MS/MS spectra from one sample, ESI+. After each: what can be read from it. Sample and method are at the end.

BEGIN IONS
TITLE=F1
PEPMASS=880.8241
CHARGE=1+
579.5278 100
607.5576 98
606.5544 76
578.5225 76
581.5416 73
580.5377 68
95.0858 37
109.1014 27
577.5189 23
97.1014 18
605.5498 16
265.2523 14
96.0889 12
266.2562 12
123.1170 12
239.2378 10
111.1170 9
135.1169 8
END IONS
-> Ion formula probably C55H108NO6+. The selected precursor is its M+2 isotope peak. Elutes at 4310 s.

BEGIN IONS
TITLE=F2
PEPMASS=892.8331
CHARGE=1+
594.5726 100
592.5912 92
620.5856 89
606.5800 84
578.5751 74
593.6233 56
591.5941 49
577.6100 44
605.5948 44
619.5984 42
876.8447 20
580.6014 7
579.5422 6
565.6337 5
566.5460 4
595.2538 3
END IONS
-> Ion formula probably C56H110NO6+. Elutes at 4314 s.

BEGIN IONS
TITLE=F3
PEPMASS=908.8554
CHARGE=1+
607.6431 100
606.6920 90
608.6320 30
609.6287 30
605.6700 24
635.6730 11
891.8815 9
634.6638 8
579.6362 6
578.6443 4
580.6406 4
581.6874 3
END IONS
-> The ion is C57H112NO6+. The selected precursor is its M+2 isotope peak. Elutes at 4334 s.

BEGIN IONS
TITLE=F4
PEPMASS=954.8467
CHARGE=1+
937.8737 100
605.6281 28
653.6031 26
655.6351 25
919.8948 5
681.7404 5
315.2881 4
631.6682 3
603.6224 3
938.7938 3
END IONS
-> Ion formula probably C61H112NO6+. A better scan would help confirm this. Some main peaks are unassigned, so the spectrum may be mixed. Elutes at 4289 s.

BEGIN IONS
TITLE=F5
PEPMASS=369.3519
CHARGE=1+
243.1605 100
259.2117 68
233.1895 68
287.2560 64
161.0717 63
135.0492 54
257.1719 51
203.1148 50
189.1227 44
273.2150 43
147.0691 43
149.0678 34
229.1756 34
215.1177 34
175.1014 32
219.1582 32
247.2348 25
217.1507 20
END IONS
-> The ion is C27H45+. A better scan would help confirm this. Some main peaks are unassigned, so the spectrum may be mixed. Elutes at 4351 s.

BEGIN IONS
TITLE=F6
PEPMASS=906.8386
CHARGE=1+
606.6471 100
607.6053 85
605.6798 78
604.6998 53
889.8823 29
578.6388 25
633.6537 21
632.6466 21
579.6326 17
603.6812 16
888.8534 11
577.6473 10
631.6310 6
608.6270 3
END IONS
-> Ion formula probably C57H110NO6+. The selected precursor is its M+2 isotope peak. Elutes at 4290 s.

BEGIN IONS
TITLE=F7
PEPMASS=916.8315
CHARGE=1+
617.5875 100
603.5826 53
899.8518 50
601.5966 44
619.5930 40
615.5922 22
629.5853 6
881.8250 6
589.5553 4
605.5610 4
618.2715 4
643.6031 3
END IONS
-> Ion formula probably C58H110NO6+. Confidence 0.63. Elutes at 4293 s.
Peak assignments: m/z 629.5853 C42H77O3+; m/z 617.5875 C41H77O3+; m/z 615.5922 C38H79O5+; m/z 589.5553 C39H73O3+

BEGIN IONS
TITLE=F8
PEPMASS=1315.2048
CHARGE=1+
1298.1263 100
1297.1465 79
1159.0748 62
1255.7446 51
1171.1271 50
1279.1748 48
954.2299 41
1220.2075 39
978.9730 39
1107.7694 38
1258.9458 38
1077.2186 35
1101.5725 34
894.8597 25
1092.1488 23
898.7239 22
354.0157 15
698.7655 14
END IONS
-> Ion formula probably C90H156NO4+. Another ion of the same compound would help confirm this. Elutes at 4329 s.

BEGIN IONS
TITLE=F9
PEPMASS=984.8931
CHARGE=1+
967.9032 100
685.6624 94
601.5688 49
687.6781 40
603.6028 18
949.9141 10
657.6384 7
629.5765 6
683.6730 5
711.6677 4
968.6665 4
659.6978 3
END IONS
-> Ion formula probably C63H118NO6+. A better scan would help confirm this. Elutes at 4342 s.

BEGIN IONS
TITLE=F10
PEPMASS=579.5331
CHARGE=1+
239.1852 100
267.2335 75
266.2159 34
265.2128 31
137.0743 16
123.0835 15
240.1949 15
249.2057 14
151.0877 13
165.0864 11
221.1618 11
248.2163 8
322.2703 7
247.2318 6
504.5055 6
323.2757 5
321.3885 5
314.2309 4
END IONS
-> The ion is C37H71O4+. A better scan would help confirm this. Elutes at 4303 s.

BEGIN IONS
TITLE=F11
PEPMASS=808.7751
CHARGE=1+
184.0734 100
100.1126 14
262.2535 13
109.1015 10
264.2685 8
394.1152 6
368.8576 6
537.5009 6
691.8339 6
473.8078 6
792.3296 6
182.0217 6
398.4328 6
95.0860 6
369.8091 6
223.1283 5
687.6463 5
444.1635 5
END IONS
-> Low-mass fragments fit 109.1015 C8H13+, 100.1126 C6H14N+, 95.0860 C7H11+. Elutes at 4290 s.

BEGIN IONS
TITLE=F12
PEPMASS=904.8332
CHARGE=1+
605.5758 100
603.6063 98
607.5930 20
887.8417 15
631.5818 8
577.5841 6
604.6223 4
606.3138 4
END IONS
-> Ion formula probably C57H110NO6+. Confidence 0.76. Elutes at 4325 s.
Peak assignments: m/z 603.6063 C41H79O2+

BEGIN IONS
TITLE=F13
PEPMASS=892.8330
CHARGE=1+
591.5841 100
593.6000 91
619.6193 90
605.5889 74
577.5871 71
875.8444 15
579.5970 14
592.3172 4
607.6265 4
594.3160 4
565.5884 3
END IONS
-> The ion is C56H110NO6+. A better scan would help confirm this. Elutes at 4325 s.

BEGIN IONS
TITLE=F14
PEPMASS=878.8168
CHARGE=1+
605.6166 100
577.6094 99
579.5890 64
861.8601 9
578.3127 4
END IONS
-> The ion is C55H108NO6+. A better scan would help confirm this. Elutes at 4305 s.

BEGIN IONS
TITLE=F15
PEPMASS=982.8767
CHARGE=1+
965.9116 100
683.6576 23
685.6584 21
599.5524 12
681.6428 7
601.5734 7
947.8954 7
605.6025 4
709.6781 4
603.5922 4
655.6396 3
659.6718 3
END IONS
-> Ion formula probably C63H116NO6+. Some main peaks are unassigned, so the spectrum may be mixed. Elutes at 4316 s.

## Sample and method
Sample origin: Mus musculus
MS platform: LTQ Orbitrap Velos Pro
Run details: method: lipidomics LC-MS/MS positive mode, LTQ Orbitrap Velos Pro; time: 2 days; material: lung
Project: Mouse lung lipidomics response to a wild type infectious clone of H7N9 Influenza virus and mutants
Keywords: omics, lipidomics, H7N9
MassIVE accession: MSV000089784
